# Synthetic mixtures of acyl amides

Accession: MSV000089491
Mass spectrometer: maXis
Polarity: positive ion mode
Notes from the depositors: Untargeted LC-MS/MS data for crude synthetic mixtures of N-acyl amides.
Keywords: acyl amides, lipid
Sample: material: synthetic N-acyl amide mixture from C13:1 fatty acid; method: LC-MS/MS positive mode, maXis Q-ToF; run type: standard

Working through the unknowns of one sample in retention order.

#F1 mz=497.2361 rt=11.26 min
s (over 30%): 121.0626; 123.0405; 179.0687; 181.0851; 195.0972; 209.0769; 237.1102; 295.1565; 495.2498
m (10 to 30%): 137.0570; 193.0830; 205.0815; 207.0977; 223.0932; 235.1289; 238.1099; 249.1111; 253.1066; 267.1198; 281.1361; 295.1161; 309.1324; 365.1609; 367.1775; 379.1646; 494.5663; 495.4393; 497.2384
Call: Ion C23H38NaO10+, likely [M+Na]+ of C23H38O10; structure open. This scan alone may not settle the call. Confidence 0.87.
Annotated peaks: 121.0626 C6H10NaO+; 123.0405 C5H8NaO2+; 137.0570 C6H10NaO2+; 181.0851 C10H13O3+; 193.0830 C9H14NaO3+; 207.0977 C10H16NaO3+; 209.0769 C9H14NaO4+; 223.0932 C10H16NaO4+; 235.1289 C12H20NaO3+; 249.1111 C14H17O4+; 253.1066 C13H17O5+; 267.1198 C12H20NaO5+; 281.1361 C13H22NaO5+; 295.1161 C15H19O6+; 309.1324 C16H21O6+; 497.2384 precursor

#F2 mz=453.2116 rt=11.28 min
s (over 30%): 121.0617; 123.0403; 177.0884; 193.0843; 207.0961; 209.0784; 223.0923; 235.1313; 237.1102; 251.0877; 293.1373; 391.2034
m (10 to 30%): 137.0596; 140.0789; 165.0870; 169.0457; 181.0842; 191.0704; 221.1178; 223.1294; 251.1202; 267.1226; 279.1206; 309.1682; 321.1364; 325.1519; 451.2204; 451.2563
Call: Best ion formula, uncertain: C21H34NaO9+. This scan alone may not settle the call. Confidence 0.78.
Annotated peaks: 121.0617 C6H10NaO+; 123.0403 C5H8NaO2+; 137.0596 C8H9O2+; 169.0457 C6H10NaO4+; 177.0884 C9H14NaO2+; 191.0704 C11H11O3+; 209.0784 C9H14NaO4+; 223.1294 C11H20NaO3+; 235.1313 C14H19O3+; 237.1102 C11H18NaO4+; 251.0877 C11H16NaO5+; 267.1226 C14H19O5+; 293.1373 C16H21O5+; 309.1682 C17H25O5+

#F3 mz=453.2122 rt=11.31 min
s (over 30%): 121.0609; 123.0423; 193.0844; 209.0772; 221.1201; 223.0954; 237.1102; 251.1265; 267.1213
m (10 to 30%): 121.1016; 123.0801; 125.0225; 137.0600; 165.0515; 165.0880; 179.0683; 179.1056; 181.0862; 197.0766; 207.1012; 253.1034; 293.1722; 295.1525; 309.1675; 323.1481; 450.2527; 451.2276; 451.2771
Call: Ion C21H34NaO9+, likely [M+Na]+ of C21H34O9; structure open. Confidence 0.73.
Annotated peaks: 121.1016 C9H13+; 123.0423 C5H8NaO2+; 123.0801 C8H11O+; 125.0225 C6H5O3+; 137.0600 C8H9O2+; 165.0515 C7H10NaO3+; 165.0880 C8H14NaO2+; 179.0683 C8H12NaO3+; 179.1056 C11H15O2+; 181.0862 C10H13O3+; 207.1012 C12H15O3+; 209.0772 C9H14NaO4+; 223.0954 C12H15O4+; 237.1102 C11H18NaO4+; 251.1265 C14H19O4+; 253.1034 C11H18NaO5+; 267.1213 C14H19O5+; 293.1722 C15H26NaO4+; 295.1525 C16H23O5+; 323.1481 C17H23O6+

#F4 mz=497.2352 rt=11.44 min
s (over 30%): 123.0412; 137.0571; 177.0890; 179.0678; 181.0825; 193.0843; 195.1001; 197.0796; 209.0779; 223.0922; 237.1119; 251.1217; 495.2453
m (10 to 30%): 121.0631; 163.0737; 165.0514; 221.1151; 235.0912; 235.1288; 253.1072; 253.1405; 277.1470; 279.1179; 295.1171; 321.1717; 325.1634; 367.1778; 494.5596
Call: Ion C23H38NaO10+, likely [M+Na]+ of C23H38O10; structure open. This scan alone may not settle the call. Confidence 0.81.
Annotated peaks: 123.0412 C5H8NaO2+; 137.0571 C6H10NaO2+; 165.0514 C7H10NaO3+; 177.0890 C9H14NaO2+; 179.0678 C8H12NaO3+; 181.0825 C8H14NaO3+; 195.1001 C11H15O3+; 197.0796 C10H13O4+; 209.0779 C9H14NaO4+; 221.1151 C11H18NaO3+; 235.1288 C12H20NaO3+; 237.1119 C13H17O4+; 253.1072 C13H17O5+; 253.1405 C12H22NaO4+; 295.1171 C15H19O6+; 325.1634 C17H25O6+

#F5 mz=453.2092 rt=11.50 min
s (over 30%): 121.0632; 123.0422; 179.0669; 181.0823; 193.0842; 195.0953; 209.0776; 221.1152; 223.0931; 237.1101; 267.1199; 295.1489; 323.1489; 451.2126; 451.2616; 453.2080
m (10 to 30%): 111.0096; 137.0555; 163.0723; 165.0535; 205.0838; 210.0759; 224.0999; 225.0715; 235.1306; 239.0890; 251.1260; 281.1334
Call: Best ion formula, uncertain: C21H34NaO9+. Confidence 0.66.
Annotated peaks: 123.0422 C5H8NaO2+; 163.0723 C8H12NaO2+; 165.0535 C9H9O3+; 179.0669 C8H12NaO3+; 181.0823 C8H14NaO3+; 205.0838 C10H14NaO3+; 209.0776 C9H14NaO4+; 221.1152 C11H18NaO3+; 223.0931 C10H16NaO4+; 235.1306 C12H20NaO3+; 237.1101 C11H18NaO4+; 239.0890 C10H16NaO5+; 251.1260 C14H19O4+; 267.1199 C12H20NaO5+; 323.1489 C17H23O6+; 453.2080 precursor

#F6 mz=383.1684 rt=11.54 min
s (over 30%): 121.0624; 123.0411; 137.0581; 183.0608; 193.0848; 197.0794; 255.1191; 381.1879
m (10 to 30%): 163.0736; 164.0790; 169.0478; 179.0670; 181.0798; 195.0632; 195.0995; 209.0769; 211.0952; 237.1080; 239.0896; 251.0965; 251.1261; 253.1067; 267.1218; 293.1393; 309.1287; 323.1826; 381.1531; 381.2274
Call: Ion C17H28NaO8+, likely [M+Na]+ of C17H28O8; structure open. Confidence 0.85.
Annotated peaks: 121.0624 C6H10NaO+; 123.0411 C5H8NaO2+; 179.0670 C8H12NaO3+; 193.0848 C11H13O3+; 195.0632 C8H12NaO4+; 195.0995 C9H16NaO3+; 197.0794 C10H13O4+; 209.0769 C9H14NaO4+; 211.0952 C11H15O4+; 237.1080 C11H18NaO4+; 239.0896 C12H15O5+; 251.1261 C14H19O4+; 253.1067 C13H17O5+; 255.1191 C11H20NaO5+; 267.1218 C14H19O5+; 309.1287 C14H22NaO6+ (C3H6O2 lost)

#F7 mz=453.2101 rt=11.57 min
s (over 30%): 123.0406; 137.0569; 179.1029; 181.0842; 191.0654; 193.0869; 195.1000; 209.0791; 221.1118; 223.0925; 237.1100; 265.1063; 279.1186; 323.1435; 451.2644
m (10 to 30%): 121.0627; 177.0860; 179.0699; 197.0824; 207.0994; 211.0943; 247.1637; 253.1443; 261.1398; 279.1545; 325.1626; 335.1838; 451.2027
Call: Best ion formula, uncertain: C21H34NaO9+. This scan alone may not settle the call.

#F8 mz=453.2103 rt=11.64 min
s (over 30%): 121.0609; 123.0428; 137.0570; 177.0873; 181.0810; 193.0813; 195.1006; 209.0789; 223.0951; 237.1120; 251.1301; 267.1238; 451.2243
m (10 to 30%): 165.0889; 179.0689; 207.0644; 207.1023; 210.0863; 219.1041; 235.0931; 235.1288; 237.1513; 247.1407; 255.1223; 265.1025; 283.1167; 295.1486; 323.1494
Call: Best ion formula, uncertain: C21H34NaO9+. This scan alone may not settle the call. Confidence 0.69.
Annotated peaks: 123.0428 C7H7O2+; 137.0570 C6H10NaO2+; 165.0889 C8H14NaO2+; 177.0873 C9H14NaO2+; 179.0689 C10H11O3+; 195.1006 C11H15O3+; 207.0644 C11H11O4+; 223.0951 C12H15O4+; 235.0931 C11H16NaO4+; 235.1288 C12H20NaO3+; 237.1120 C13H17O4+; 255.1223 C13H19O5+; 283.1167 C14H19O6+; 323.1494 C17H23O6+

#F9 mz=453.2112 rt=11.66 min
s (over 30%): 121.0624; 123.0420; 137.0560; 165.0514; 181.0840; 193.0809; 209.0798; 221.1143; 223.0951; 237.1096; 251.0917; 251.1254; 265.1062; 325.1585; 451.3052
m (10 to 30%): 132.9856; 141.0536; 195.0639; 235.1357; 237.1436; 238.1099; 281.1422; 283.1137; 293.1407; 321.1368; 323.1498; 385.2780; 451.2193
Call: Best ion formula, uncertain: C21H34NaO9+. This scan alone may not settle the call. Confidence 0.64.
Annotated peaks: 121.0624 C6H10NaO+; 123.0420 C5H8NaO2+; 137.0560 C6H10NaO2+; 141.0536 C7H9O3+; 165.0514 C7H10NaO3+; 181.0840 C8H14NaO3+; 195.0639 C10H11O4+; 209.0798 C11H13O4+; 221.1143 C11H18NaO3+; 223.0951 C12H15O4+; 237.1096 C11H18NaO4+; 251.0917 C13H15O5+; 251.1254 C12H20NaO4+; 265.1062 C14H17O5+; 283.1137 C12H20NaO6+

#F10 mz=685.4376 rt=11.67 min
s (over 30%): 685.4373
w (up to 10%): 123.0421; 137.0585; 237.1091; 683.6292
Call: Ion formula C42H63NaO4P+; adduct and structure open. This ion alone may not settle the call.

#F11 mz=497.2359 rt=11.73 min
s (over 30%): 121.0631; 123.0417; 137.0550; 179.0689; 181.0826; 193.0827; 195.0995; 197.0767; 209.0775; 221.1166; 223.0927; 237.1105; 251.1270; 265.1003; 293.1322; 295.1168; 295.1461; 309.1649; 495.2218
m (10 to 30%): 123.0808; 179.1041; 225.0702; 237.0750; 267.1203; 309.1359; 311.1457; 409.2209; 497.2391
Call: Ion C23H38NaO10+, likely [M+Na]+ of C23H38O10; structure open. This scan alone may not settle the call. Confidence 0.86.
Annotated peaks: 123.0417 C5H8NaO2+; 123.0808 C8H11O+; 179.0689 C10H11O3+; 179.1041 C9H16NaO2+; 181.0826 C8H14NaO3+; 193.0827 C9H14NaO3+; 195.0995 C9H16NaO3+; 209.0775 C9H14NaO4+; 221.1166 C13H17O3+; 223.0927 C10H16NaO4+; 237.0750 C12H13O5+; 237.1105 C13H17O4+; 251.1270 C14H19O4+; 265.1003 C21H13+; 267.1203 C12H20NaO5+; 295.1168 C15H19O6+; 309.1649 C15H26NaO5+; 311.1457 C14H24NaO6+; 409.2209 C22H33O7+ (CH5NaO3 lost); 497.2391 precursor

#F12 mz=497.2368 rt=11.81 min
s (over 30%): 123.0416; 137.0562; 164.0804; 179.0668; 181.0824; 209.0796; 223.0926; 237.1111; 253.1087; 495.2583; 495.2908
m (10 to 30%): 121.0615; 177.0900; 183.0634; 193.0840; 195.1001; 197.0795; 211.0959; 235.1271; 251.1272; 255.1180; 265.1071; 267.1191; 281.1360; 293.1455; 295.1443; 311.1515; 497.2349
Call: Ion C23H38NaO10+, likely [M+Na]+ of C23H38O10; structure open. This scan alone may not settle the call. Confidence 0.84.
Annotated peaks: 121.0615 C6H10NaO+; 123.0416 C5H8NaO2+; 137.0562 C6H10NaO2+; 177.0900 C11H13O2+; 179.0668 C8H12NaO3+; 181.0824 C8H14NaO3+; 195.1001 C11H15O3+; 197.0795 C10H13O4+; 209.0796 C11H13O4+; 211.0959 C11H15O4+; 223.0926 C10H16NaO4+; 237.1111 C13H17O4+; 251.1272 C14H19O4+; 265.1071 C14H17O5+; 267.1191 C12H20NaO5+; 281.1360 C13H22NaO5+; 497.2349 precursor

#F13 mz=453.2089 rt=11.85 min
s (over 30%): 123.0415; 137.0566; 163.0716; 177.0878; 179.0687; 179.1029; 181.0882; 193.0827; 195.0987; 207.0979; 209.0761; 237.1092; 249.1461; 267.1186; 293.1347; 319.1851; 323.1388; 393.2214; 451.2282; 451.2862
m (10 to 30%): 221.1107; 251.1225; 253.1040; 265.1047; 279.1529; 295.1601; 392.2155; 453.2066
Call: Best ion formula, uncertain: C21H34NaO9+. This scan alone may not settle the call. Confidence 0.75.
Annotated peaks: 123.0415 C5H8NaO2+; 137.0566 C6H10NaO2+; 163.0716 C8H12NaO2+; 177.0878 C9H14NaO2+; 179.1029 C9H16NaO2+; 193.0827 C9H14NaO3+; 195.0987 C9H16NaO3+; 207.0979 C10H16NaO3+; 237.1092 C11H18NaO4+; 249.1461 C13H22NaO3+; 253.1040 C11H18NaO5+; 265.1047 C12H18NaO5+; 267.1186 C12H20NaO5+; 293.1347 C14H22NaO5+; 392.2155 C20H33NaO6+•; 453.2066 precursor

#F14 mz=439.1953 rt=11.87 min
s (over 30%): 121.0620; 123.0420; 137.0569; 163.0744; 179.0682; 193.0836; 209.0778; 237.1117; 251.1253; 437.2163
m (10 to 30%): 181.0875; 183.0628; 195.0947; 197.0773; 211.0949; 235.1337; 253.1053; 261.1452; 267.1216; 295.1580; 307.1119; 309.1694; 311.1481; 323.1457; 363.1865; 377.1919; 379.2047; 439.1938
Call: No confident formula. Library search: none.

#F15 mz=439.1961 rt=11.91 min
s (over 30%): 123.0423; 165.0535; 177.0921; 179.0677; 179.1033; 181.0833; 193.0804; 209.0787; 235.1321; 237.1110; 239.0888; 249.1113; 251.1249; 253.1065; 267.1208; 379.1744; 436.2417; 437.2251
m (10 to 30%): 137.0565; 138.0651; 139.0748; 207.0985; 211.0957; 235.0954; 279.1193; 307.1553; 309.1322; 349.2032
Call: Losses from the precursor: C2H4O2 to 379.1744. Small ions: 138.0651 C6H8N3O+. No confident formula. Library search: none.

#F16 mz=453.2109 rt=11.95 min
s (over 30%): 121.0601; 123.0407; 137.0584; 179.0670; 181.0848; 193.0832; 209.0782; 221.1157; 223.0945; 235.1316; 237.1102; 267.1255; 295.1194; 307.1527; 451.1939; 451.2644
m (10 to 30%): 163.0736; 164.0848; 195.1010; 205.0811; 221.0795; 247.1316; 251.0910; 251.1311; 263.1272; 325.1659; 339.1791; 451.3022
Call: Best ion formula, uncertain: C21H34NaO9+. This scan alone may not settle the call. Confidence 0.73.
Annotated peaks: 123.0407 C5H8NaO2+; 137.0584 C8H9O2+; 179.0670 C8H12NaO3+; 181.0848 C10H13O3+; 193.0832 C9H14NaO3+; 195.1010 C11H15O3+; 209.0782 C9H14NaO4+; 221.0795 C12H13O4+; 221.1157 C13H17O3+; 223.0945 C10H16NaO4+; 235.1316 C14H19O3+; 237.1102 C11H18NaO4+; 247.1316 C15H19O3+; 251.0910 C13H15O5+; 263.1272 C15H19O4+; 307.1527 C17H23O5+; 339.1791 C18H27O6+

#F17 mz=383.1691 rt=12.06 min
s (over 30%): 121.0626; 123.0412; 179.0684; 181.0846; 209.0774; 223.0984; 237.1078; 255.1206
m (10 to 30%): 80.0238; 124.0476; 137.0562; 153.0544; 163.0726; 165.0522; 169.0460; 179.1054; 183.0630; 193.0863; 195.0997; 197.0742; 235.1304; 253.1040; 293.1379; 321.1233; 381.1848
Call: Ion C17H28NaO8+, likely [M+Na]+ of C17H28O8; structure open. Confidence 0.86.
Annotated peaks: 121.0626 C6H10NaO+; 123.0412 C5H8NaO2+; 137.0562 C6H10NaO2+; 153.0544 C8H9O3+; 163.0726 C8H12NaO2+; 165.0522 C7H10NaO3+; 169.0460 C6H10NaO4+; 179.1054 C11H15O2+; 181.0846 C10H13O3+; 183.0630 C7H12NaO4+; 193.0863 C11H13O3+; 209.0774 C9H14NaO4+; 235.1304 C12H20NaO3+; 253.1040 C11H18NaO5+; 255.1206 C11H20NaO5+; 293.1379 C16H21O5+ (CH7NaO3 lost)

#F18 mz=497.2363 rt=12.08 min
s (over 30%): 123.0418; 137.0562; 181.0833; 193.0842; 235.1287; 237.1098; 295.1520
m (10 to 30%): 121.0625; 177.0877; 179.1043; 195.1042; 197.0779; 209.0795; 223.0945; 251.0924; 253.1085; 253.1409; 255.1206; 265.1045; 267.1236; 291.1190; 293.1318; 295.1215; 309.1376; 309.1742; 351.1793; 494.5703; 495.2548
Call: Ion C23H38NaO10+, likely [M+Na]+ of C23H38O10; structure open. This scan alone may not settle the call. Confidence 0.87.
Annotated peaks: 121.0625 C6H10NaO+; 123.0418 C5H8NaO2+; 137.0562 C6H10NaO2+; 177.0877 C9H14NaO2+; 179.1043 C9H16NaO2+; 181.0833 C8H14NaO3+; 197.0779 C8H14NaO4+; 209.0795 C11H13O4+; 223.0945 C10H16NaO4+; 235.1287 C12H20NaO3+; 237.1098 C11H18NaO4+; 253.1409 C12H22NaO4+; 255.1206 C11H20NaO5+; 265.1045 C12H18NaO5+; 291.1190 C14H20NaO5+; 351.1793 C19H27O6+

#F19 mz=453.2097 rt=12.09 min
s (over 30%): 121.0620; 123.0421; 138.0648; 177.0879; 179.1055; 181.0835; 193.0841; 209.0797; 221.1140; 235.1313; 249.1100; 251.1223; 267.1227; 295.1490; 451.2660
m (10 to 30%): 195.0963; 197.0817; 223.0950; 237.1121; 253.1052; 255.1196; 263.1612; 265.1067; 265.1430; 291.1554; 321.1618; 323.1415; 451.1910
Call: Ion C21H34NaO9+, likely [M+Na]+ of C21H34O9; structure open. Confidence 0.72.
Annotated peaks: 121.0620 C6H10NaO+; 123.0421 C5H8NaO2+; 177.0879 C9H14NaO2+; 179.1055 C11H15O2+; 181.0835 C8H14NaO3+; 209.0797 C11H13O4+; 221.1140 C11H18NaO3+; 223.0950 C12H15O4+; 235.1313 C14H19O3+; 237.1121 C13H17O4+; 249.1100 C12H18NaO4+; 253.1052 C13H17O5+; 255.1196 C11H20NaO5+; 263.1612 C14H24NaO3+; 265.1067 C14H17O5+; 265.1430 C15H21O4+; 267.1227 C14H19O5+; 291.1554 C15H24NaO4+

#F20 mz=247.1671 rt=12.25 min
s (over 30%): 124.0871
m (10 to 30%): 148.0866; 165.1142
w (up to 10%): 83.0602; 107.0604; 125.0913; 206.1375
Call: Best ion formula, uncertain: C12H19N6+. Confidence 0.74.
Annotated peaks: 107.0604 C6H7N2+; 124.0871 C6H10N3+; 148.0866 C8H10N3+ (C4H9N3 lost)

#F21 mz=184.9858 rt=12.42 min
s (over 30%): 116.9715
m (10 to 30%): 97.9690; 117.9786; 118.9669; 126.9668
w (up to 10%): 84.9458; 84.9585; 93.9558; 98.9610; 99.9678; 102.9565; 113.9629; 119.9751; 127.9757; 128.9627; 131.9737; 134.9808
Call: Reads as inorganic or metal-containing ion. Confidence 0.80.
